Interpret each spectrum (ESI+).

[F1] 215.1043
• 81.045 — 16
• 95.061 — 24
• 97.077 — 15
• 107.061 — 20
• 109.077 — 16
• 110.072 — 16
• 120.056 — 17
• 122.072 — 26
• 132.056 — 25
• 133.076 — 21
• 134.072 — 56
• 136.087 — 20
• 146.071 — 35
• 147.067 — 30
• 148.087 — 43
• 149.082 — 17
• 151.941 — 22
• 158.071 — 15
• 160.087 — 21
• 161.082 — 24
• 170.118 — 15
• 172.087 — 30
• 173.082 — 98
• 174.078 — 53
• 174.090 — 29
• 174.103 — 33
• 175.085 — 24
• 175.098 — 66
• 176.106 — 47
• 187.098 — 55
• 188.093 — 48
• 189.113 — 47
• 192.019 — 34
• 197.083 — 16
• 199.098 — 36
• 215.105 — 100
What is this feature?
Best ion formula, uncertain: C10H11N6+. The call may need more than this one scan. Retention 9.1 min.
Peaks: m/z 215.105 precursor; m/z 188.093 C9H10N5+ loss of HCN; m/z 175.098 C9H11N4+ loss of CN2; m/z 175.085 C8H9N5+•; m/z 174.090 C9H10N4+•; m/z 174.078 C8H8N5+ loss of C2H3N; m/z 173.082 C9H9N4+ loss of CH2N2; m/z 161.082 C8H9N4+ loss of C2H2N2; m/z 160.087 C9H10N3+ loss of CHN3; m/z 158.071 C9H8N3+ loss of CH3N3; m/z 149.082 C7H9N4+ loss of C3H2N2; m/z 148.087 C8H10N3+ loss of C2HN3; m/z 147.067 C7H7N4+ loss of C3H4N2; m/z 146.071 C8H8N3+ loss of C2H3N3; m/z 134.072 C7H8N3+ loss of C3H3N3; m/z 133.076 C8H9N2+ loss of C2H2N4; m/z 132.056 C7H6N3+ loss of C3H5N3; m/z 122.072 C6H8N3+ loss of C4H3N3; m/z 120.056 C6H6N3+ loss of C4H5N3; m/z 110.072 C5H8N3+ loss of C5H3N3; m/z 109.077 C6H9N2+ loss of C4H2N4; m/z 107.061 C6H7N2+ loss of C4H4N4; m/z 95.061 C5H7N2+ loss of C5H4N4; m/z 81.045 C4H5N2+ loss of C6H6N4

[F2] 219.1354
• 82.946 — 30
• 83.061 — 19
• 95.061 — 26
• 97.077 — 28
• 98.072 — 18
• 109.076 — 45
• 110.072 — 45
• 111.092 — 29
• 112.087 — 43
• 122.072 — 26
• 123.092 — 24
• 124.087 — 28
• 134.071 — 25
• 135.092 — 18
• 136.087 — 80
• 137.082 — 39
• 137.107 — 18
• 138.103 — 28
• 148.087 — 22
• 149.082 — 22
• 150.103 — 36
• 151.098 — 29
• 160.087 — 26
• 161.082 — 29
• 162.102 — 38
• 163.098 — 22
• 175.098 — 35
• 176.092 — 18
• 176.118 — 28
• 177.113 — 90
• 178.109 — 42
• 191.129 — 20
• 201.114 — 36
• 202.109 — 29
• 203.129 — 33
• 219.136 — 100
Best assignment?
Best ion formula, uncertain: C10H15N6+. Another ion of the same compound would help confirm this. Retention 9.1 min.
Peaks: m/z 219.136 precursor; m/z 202.109 C10H12N5+ loss of NH3; m/z 178.109 C8H12N5+ loss of C2H3N; m/z 175.098 C9H11N4+ loss of CH4N2; m/z 163.098 C8H11N4+ loss of C2H4N2; m/z 162.102 C9H12N3+ loss of CH3N3; m/z 161.082 C8H9N4+ loss of C2H6N2; m/z 160.087 C9H10N3+ loss of CH5N3; m/z 151.098 C7H11N4+ loss of C3H4N2; m/z 150.103 C8H12N3+ loss of C2H3N3; m/z 149.082 C7H9N4+ loss of C3H6N2; m/z 148.087 C8H10N3+ loss of C2H5N3; m/z 138.103 C7H12N3+ loss of C3H3N3; m/z 137.082 C6H9N4+ loss of C4H6N2; m/z 136.087 C7H10N3+ loss of C3H5N3; m/z 135.092 C8H11N2+ loss of C2H4N4; m/z 134.071 C7H8N3+ loss of C3H7N3; m/z 124.087 C6H10N3+ loss of C4H5N3; m/z 123.092 C7H11N2+ loss of C3H4N4; m/z 122.072 C6H8N3+ loss of C4H7N3; m/z 112.087 C5H10N3+ loss of C5H5N3; m/z 111.092 C6H11N2+ loss of C4H4N4; m/z 110.072 C5H8N3+ loss of C5H7N3; m/z 109.076 C6H9N2+ loss of C4H6N4; m/z 98.072 C4H8N3+ loss of C6H7N3; m/z 97.077 C5H9N2+ loss of C5H6N4; m/z 95.061 C5H7N2+ loss of C5H8N4; m/z 83.061 C4H7N2+ loss of C6H8N4

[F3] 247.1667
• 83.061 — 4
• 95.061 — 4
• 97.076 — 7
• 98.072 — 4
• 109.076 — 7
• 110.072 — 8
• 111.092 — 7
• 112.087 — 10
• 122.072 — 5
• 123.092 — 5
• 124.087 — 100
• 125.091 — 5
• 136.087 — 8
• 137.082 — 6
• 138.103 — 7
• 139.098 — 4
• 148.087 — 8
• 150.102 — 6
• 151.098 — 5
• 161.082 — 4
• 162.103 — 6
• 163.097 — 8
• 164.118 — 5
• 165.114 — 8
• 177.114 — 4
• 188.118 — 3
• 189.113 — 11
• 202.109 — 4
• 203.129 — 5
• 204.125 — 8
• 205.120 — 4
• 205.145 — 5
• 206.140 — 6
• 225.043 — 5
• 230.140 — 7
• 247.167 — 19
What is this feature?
Best ion formula, uncertain: C12H19N6+. Retention 9.1 min.
Peaks: m/z 247.167 precursor; m/z 230.140 C12H16N5+ loss of NH3; m/z 206.140 C10H16N5+ loss of C2H3N; m/z 205.145 C11H17N4+ loss of CH2N2; m/z 205.120 C9H13N6+ loss of C3H6; m/z 204.125 C10H14N5+ loss of C2H5N; m/z 203.129 C11H15N4+ loss of CH4N2; m/z 189.113 C10H13N4+ loss of C2H6N2; m/z 165.114 C8H13N4+ loss of C4H6N2; m/z 164.118 C9H14N3+ loss of C3H5N3; m/z 162.103 C9H12N3+ loss of C3H7N3; m/z 161.082 C8H9N4+ loss of C4H10N2; m/z 151.098 C7H11N4+ loss of C5H8N2; m/z 150.102 C8H12N3+ loss of C4H7N3; m/z 148.087 C8H10N3+ loss of C4H9N3; m/z 138.103 C7H12N3+ loss of C5H7N3; m/z 137.082 C6H9N4+ loss of C6H10N2; m/z 136.087 C7H10N3+ loss of C5H9N3; m/z 124.087 C6H10N3+ loss of C6H9N3; m/z 123.092 C7H11N2+ loss of C5H8N4; m/z 122.072 C6H8N3+ loss of C6H11N3; m/z 112.087 C5H10N3+ loss of C7H9N3; m/z 111.092 C6H11N2+ loss of C6H8N4; m/z 110.072 C5H8N3+ loss of C7H11N3; m/z 109.076 C6H9N2+ loss of C6H10N4; m/z 97.076 C5H9N2+ loss of C7H10N4

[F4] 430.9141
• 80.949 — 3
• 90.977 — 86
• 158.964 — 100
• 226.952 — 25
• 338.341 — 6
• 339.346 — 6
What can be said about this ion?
Probably not a sample metabolite as such: salt cluster ion, C6H6O12Na7+. Retention 9.2 min.

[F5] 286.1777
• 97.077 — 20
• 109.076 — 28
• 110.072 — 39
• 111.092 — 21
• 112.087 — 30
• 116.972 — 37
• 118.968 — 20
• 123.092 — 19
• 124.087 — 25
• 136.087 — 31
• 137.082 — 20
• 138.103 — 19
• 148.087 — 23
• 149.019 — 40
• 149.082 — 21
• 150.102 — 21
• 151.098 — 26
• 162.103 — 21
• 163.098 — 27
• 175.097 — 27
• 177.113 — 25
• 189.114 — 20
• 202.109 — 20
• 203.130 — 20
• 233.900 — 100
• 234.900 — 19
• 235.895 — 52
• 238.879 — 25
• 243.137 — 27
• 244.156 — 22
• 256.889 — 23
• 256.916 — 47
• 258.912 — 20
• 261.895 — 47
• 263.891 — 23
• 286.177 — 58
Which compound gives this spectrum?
By mass alone: 150.102 C8H12N3+, 138.103 C7H12N3+, 136.087 C7H10N3+, 124.087 C6H10N3+, 123.092 C7H11N2+, 112.087 C5H10N3+, 111.092 C6H11N2+, 109.076 C6H9N2+, 97.077 C5H9N2+. Retention 9.2 min.

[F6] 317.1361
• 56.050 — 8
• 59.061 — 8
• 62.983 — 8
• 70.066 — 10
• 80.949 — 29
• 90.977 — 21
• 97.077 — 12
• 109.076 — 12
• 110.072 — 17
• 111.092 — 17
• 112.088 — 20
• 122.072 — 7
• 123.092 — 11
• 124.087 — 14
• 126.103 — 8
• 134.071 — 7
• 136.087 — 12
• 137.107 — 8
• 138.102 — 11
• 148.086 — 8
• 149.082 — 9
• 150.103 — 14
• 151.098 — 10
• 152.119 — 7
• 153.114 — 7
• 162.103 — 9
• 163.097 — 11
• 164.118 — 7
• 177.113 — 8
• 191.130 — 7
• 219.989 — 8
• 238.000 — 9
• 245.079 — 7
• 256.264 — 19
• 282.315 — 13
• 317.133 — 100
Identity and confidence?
By mass alone: 164.118 C9H14N3+, 162.103 C9H12N3+, 153.114 C7H13N4+, 152.119 C8H14N3+, 150.103 C8H12N3+, 138.102 C7H12N3+, 137.107 C8H13N2+, 136.087 C7H10N3+, 134.071 C7H8N3+, 126.103 C6H12N3+, 124.087 C6H10N3+, 123.092 C7H11N2+, 122.072 C6H8N3+, 111.092 C6H11N2+, 109.076 C6H9N2+, 97.077 C5H9N2+, 70.066 C4H8N+, 59.061 C2H7N2+, 56.050 C3H6N+. Often a marker: 70.066 (proline immonium); isomers are possible. Retention 9.2 min.

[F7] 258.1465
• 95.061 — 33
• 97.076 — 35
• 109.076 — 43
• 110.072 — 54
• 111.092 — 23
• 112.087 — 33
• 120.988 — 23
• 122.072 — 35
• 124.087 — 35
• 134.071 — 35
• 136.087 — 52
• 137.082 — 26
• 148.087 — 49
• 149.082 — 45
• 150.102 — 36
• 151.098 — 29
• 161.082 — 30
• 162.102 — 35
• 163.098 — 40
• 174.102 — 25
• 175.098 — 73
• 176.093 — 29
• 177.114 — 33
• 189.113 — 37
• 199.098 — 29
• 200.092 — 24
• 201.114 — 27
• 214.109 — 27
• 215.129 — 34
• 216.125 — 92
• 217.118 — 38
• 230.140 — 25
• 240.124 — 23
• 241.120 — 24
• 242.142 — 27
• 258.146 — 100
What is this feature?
Formula candidates: C12H16N7+ (91% of fragment height). Precursor loses NH3 to 241.120. By mass alone: 150.102 C8H12N3+, 136.087 C7H10N3+, 124.087 C6H10N3+, 122.072 C6H8N3+, 111.092 C6H11N2+, 110.072 C5H8N3+, 109.076 C6H9N2+, 97.076 C5H9N2+, 95.061 C5H7N2+. Often a marker: 110.072 (histidine immonium); isomers are possible. Retention 9.2 min.

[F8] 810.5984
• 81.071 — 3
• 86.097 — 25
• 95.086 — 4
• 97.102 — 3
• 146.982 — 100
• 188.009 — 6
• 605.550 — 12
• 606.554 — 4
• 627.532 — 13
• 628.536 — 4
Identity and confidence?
Best ion formula, uncertain: C46H85NO8P+. A better scan would help confirm this. Much of the strong signal is not assigned to this ion. Retention 9.3 min.

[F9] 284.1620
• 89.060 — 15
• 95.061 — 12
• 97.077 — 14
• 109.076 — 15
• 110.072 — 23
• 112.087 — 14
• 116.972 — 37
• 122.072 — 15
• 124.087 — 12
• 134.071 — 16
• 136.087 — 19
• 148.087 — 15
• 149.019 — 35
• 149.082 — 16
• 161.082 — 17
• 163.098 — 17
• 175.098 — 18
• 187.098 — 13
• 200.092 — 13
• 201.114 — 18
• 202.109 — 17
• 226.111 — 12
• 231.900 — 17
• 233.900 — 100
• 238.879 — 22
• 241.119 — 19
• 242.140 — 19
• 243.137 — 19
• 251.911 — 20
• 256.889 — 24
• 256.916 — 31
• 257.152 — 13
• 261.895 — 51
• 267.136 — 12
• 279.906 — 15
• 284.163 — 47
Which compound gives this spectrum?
Precursor loses NH3 to 267.136, HCN to 257.152. By mass alone: 148.087 C8H10N3+, 136.087 C7H10N3+, 134.071 C7H8N3+, 124.087 C6H10N3+, 110.072 C5H8N3+, 109.076 C6H9N2+, 97.077 C5H9N2+, 95.061 C5H7N2+, 89.060 C4H9O2+. Often a marker: 110.072 (histidine immonium), 89.060 (polyethylene glycol unit); isomers are possible. Retention 9.3 min.

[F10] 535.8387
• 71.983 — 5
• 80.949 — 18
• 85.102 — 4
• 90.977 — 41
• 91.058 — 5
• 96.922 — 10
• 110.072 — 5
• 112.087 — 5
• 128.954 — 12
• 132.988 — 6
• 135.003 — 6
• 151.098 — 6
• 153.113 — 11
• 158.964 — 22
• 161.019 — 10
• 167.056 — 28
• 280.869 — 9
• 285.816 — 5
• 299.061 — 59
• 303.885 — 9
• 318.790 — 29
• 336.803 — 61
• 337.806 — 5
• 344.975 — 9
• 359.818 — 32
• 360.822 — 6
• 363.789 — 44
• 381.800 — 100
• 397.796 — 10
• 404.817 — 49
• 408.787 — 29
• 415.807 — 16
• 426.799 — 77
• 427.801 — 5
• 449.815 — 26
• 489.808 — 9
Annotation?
Reads as inorganic or metal-containing ion. Retention 9.3 min.

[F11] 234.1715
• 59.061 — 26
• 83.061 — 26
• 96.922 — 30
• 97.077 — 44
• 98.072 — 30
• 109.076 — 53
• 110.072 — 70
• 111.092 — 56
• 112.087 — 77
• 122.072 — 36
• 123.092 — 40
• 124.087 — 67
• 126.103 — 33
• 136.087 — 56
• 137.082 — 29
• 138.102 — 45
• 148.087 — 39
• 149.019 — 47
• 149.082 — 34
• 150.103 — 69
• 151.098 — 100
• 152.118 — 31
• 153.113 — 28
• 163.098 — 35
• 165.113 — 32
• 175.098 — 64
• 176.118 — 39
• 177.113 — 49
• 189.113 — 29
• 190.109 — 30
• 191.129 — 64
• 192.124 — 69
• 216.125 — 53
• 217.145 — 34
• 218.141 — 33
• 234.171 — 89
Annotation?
Formula candidates: C12H20N5+ (91% of fragment height). Assuming C12H20N5+: assigned ions: 218.141 C11H16N5+, 217.145 C12H17N4+, 192.124 C9H14N5+, 191.129 C10H15N4+, 190.109 C9H12N5+, 189.113 C10H13N4+, 176.118 C10H14N3+, 175.098 C9H11N4+, 165.113 C8H13N4+, 163.098 C8H11N4+, 153.113 C7H13N4+, 152.118 C8H14N3+, 151.098 C7H11N4+, 150.103 C8H12N3+, 149.082 C7H9N4+, 148.087 C8H10N3+, 138.102 C7H12N3+, 137.082 C6H9N4+, 136.087 C7H10N3+, 126.103 C6H12N3+, 124.087 C6H10N3+, 123.092 C7H11N2+, 122.072 C6H8N3+, 112.087 C5H10N3+, 111.092 C6H11N2+, 110.072 C5H8N3+, 109.076 C6H9N2+, 98.072 C4H8N3+, 97.077 C5H9N2+, 83.061 C4H7N2+, 59.061 C2H7N2+. Precursor loses NH3 to 217.145, C3H6 to 192.124, C2H7N to 189.113, C3H9N to 175.098. Retention 9.3 min.

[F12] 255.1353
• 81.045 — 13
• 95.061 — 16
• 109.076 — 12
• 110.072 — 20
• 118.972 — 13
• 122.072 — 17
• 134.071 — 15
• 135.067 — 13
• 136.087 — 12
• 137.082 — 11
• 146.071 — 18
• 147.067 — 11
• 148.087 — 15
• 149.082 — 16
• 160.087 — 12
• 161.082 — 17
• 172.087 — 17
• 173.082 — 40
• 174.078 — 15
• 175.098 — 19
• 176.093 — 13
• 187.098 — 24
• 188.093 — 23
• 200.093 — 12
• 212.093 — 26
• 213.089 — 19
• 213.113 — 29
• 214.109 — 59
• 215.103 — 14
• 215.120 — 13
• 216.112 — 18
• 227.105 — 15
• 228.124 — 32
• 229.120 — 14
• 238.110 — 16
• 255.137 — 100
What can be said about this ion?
Formula candidates: C13H15N6+ (100% of fragment height); C12H19N2O4+ (59% of fragment height). Top candidate: [M+H]+ of C13H14N6. Assuming C13H15N6+: fragment formulas: 238.110 C13H12N5+, 229.120 C11H13N6+, 228.124 C12H14N5+, 227.105 C11H11N6+, 214.109 C11H12N5+, 213.113 C12H13N4+, 213.089 C10H9N6+, 212.093 C11H10N5+, 188.093 C9H10N5+, 187.098 C10H11N4+, 176.093 C8H10N5+, 175.098 C9H11N4+, 174.078 C8H8N5+, 173.082 C9H9N4+, 172.087 C10H10N3+, 161.082 C8H9N4+, 160.087 C9H10N3+, 149.082 C7H9N4+, 148.087 C8H10N3+, 147.067 C7H7N4+, 146.071 C8H8N3+, 137.082 C6H9N4+, 136.087 C7H10N3+, 135.067 C6H7N4+, 134.071 C7H8N3+, 122.072 C6H8N3+, 110.072 C5H8N3+, 109.076 C6H9N2+, 95.061 C5H7N2+, 81.045 C4H5N2+. Precursor loses NH3 to 238.110, HCN to 228.124, C2H4 to 227.105, C3H6 to 213.089. Retention 9.3 min.

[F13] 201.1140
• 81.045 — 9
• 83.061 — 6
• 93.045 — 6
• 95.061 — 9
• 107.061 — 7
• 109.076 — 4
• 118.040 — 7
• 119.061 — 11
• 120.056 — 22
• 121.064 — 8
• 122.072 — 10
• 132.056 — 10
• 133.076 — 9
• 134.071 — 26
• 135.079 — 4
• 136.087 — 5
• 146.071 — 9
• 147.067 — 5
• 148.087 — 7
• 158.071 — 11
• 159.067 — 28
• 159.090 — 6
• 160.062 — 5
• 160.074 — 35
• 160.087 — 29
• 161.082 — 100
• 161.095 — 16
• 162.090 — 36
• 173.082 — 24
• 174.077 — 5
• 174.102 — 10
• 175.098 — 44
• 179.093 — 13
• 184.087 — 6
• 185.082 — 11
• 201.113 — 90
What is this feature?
Best ion formula, uncertain: C11H13N4+. The call may need more than this one scan. Retention 9.4 min.
Peaks: m/z 201.113 precursor; m/z 185.082 C10H9N4+ loss of CH4; m/z 184.087 C11H10N3+ loss of NH3; m/z 175.098 C9H11N4+ loss of C2H2; m/z 173.082 C9H9N4+ loss of C2H4; m/z 162.090 C8H10N4+•; m/z 161.095 C9H11N3+•; m/z 161.082 C8H9N4+ loss of C3H4; m/z 160.087 C9H10N3+ loss of C2H3N; m/z 160.074 C8H8N4+•; m/z 159.067 C8H7N4+ loss of C3H6; m/z 158.071 C9H8N3+ loss of C2H5N; m/z 148.087 C8H10N3+ loss of C3H3N; m/z 147.067 C7H7N4+ loss of C4H6; m/z 146.071 C8H8N3+ loss of C3H5N; m/z 136.087 C7H10N3+ loss of C4H3N; m/z 134.071 C7H8N3+ loss of C4H5N; m/z 133.076 C8H9N2+ loss of C3H4N2; m/z 132.056 C7H6N3+ loss of C4H7N; m/z 122.072 C6H8N3+ loss of C5H5N; m/z 120.056 C6H6N3+ loss of C5H7N; m/z 119.061 C7H7N2+ loss of C4H6N2; m/z 118.040 C6H4N3+ loss of C5H9N; m/z 109.076 C6H9N2+ loss of C5H4N2; m/z 107.061 C6H7N2+ loss of C5H6N2; m/z 95.061 C5H7N2+ loss of C6H6N2; m/z 93.045 C5H5N2+ loss of C6H8N2; m/z 83.061 C4H7N2+ loss of C7H6N2; m/z 81.045 C4H5N2+ loss of C7H8N2

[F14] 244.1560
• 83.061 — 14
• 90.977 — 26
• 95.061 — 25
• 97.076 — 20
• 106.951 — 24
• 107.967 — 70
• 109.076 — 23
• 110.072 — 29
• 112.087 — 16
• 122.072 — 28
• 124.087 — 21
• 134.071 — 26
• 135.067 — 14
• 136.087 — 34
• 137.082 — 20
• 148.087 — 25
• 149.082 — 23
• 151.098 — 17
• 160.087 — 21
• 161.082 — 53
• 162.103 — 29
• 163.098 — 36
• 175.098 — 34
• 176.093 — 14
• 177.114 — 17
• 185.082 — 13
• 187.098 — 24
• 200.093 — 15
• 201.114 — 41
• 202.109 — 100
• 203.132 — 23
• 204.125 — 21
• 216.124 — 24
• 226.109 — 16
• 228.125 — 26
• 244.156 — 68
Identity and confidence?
Best ion formula, uncertain: C12H22NO4+. The call may need more than this one scan. Retention 9.4 min.

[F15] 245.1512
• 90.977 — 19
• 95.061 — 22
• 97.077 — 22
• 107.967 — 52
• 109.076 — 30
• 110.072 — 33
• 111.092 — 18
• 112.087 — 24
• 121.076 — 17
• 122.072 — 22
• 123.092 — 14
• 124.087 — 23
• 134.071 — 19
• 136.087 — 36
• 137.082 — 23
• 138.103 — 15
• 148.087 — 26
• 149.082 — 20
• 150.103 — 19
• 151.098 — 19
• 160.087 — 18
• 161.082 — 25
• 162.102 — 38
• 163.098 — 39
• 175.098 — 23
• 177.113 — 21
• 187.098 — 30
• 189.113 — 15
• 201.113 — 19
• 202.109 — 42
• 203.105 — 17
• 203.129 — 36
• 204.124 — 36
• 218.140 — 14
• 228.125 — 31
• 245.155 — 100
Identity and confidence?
Precursor loses NH3 to 228.125, HCN to 218.140, C3H6 to 203.105. By mass alone: 162.102 C9H12N3+, 160.087 C9H10N3+, 150.103 C8H12N3+, 148.087 C8H10N3+, 138.103 C7H12N3+, 136.087 C7H10N3+, 134.071 C7H8N3+, 124.087 C6H10N3+, 123.092 C7H11N2+, 122.072 C6H8N3+, 112.087 C5H10N3+, 111.092 C6H11N2+, 110.072 C5H8N3+, 109.076 C6H9N2+, 97.077 C5H9N2+, 95.061 C5H7N2+. Often a marker: 110.072 (histidine immonium); isomers are possible. Retention 9.4 min.

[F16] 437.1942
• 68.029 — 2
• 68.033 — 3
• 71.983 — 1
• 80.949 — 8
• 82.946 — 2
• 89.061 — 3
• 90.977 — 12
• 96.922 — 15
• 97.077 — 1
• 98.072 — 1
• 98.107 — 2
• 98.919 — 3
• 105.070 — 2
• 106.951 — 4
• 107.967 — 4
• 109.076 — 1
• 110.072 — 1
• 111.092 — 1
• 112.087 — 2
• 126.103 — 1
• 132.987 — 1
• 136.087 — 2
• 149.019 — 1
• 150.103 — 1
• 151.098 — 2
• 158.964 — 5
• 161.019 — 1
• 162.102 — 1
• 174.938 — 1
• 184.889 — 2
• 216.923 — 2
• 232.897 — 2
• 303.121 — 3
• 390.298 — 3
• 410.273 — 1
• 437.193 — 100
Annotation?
By mass alone: 150.103 C8H12N3+, 136.087 C7H10N3+, 126.103 C6H12N3+, 112.087 C5H10N3+, 111.092 C6H11N2+, 110.072 C5H8N3+, 109.076 C6H9N2+, 105.070 C8H9+, 97.077 C5H9N2+, 89.061 C4H9O2+. Often a marker: 89.061 (polyethylene glycol unit); isomers are possible. Retention 9.4 min.

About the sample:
Source: Mus musculus
Mass spectrometer: Q Exactive Plus
Sample: treatment: acetamiprid; strain: Neuro-2a; material: cells
Dataset: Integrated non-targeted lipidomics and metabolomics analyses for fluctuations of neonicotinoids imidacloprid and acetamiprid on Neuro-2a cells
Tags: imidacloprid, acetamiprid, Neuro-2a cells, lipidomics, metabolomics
